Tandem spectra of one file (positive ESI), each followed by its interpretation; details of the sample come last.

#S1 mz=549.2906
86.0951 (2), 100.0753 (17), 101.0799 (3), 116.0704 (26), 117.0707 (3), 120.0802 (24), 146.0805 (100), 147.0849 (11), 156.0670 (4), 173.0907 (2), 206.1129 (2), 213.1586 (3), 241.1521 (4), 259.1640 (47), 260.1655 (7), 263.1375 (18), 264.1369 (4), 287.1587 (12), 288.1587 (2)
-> Peaks explained: 259.1640 C12H23N2O4+, 146.0805 C6H12NO3+. Best ion formula, uncertain: C27H41N4O8+. Estimated probability 0.63. RT = 3.7 min

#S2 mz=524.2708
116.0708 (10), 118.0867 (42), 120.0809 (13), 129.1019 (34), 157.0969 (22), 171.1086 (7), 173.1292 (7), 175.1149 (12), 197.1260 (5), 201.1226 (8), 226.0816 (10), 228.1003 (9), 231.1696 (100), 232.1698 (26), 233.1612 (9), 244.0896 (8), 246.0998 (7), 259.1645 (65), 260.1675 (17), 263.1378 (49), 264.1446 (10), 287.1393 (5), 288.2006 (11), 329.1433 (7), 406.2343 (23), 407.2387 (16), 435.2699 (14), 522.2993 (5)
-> Fragments with one fitting formula: 120.0809 C8H10N+, 118.0867 C5H12NO2+, 116.0708 C5H10NO2+. No formula scored well. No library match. RT = 3.7 min

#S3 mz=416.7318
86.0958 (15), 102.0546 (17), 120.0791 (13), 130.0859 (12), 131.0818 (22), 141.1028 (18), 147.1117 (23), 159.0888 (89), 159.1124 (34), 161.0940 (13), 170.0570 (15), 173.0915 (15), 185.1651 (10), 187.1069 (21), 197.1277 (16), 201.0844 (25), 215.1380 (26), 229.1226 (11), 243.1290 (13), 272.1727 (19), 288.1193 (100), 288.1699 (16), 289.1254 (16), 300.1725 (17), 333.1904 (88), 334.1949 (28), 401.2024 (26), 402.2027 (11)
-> Fragments with one fitting formula: 173.0915 C7H13N2O3+, 147.1117 C6H15N2O2+, 141.1028 C7H13N2O+, 102.0546 C4H8NO2+, 86.0958 C5H12N+. No formula scored well. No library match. RT = 3.6 min

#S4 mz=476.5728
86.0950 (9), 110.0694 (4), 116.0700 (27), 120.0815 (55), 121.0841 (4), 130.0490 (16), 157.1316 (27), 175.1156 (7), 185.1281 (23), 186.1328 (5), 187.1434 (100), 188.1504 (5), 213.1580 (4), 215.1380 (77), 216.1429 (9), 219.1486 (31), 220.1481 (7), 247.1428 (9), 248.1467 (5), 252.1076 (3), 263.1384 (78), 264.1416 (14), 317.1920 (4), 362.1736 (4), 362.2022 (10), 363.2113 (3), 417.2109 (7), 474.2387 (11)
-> Fragments with one fitting formula: 130.0490 C5H8NO3+, 120.0815 C8H10N+, 116.0700 C5H10NO2+. No formula scored well. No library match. RT = 3.8 min

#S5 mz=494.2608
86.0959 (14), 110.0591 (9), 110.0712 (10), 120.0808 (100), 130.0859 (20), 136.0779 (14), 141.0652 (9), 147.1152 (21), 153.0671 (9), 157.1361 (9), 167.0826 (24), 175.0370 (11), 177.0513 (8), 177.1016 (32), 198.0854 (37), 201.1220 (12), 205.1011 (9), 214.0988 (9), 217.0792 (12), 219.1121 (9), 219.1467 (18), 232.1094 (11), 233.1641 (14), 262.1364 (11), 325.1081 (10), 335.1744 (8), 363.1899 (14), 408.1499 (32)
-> Fragments with one fitting formula: 141.0652 C6H9N2O2+, 120.0808 C8H10N+, 86.0959 C5H12N+. No formula scored well. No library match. RT = 3.7 min

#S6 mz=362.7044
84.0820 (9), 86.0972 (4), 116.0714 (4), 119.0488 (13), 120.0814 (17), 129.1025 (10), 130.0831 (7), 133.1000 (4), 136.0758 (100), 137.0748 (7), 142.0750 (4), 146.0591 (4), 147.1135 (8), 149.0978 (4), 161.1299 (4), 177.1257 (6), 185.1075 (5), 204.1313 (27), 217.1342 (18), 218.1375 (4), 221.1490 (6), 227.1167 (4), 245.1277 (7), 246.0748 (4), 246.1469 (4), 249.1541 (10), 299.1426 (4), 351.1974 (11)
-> Fragments with one fitting formula: 136.0758 C8H10NO+, 129.1025 C6H13N2O+, 120.0814 C8H10N+. No formula scored well. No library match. RT = 3.7 min

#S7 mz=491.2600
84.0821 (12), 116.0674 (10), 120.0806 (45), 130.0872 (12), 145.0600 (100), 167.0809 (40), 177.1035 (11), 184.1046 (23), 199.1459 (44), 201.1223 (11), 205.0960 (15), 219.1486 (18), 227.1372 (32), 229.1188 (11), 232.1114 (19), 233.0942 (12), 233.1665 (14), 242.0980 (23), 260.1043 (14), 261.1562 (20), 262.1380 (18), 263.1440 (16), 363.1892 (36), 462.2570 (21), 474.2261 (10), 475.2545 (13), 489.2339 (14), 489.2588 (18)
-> Fragments with one fitting formula: 145.0600 C5H9N2O3+, 120.0806 C8H10N+. No formula scored well. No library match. RT = 3.7 min

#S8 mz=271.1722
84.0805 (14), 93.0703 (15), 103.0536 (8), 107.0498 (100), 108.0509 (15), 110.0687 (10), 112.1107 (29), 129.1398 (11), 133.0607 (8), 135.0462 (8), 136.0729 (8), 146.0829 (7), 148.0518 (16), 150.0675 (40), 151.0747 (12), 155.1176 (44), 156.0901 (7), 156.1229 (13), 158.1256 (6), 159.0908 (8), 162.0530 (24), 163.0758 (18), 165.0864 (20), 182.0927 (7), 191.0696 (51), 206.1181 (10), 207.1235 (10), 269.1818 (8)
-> Fragments with one fitting formula: 93.0703 C7H9+, 84.0805 C5H10N+. No formula scored well. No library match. RT = 3.7 min

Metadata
Organism or sample type: Mus musculus
Instrument: maXis
Preparation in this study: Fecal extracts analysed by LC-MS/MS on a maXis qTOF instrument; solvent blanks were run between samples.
Time: before antibiotics
Material: feces
Method: maXis qTOF, LC-MS/MS
Treatment: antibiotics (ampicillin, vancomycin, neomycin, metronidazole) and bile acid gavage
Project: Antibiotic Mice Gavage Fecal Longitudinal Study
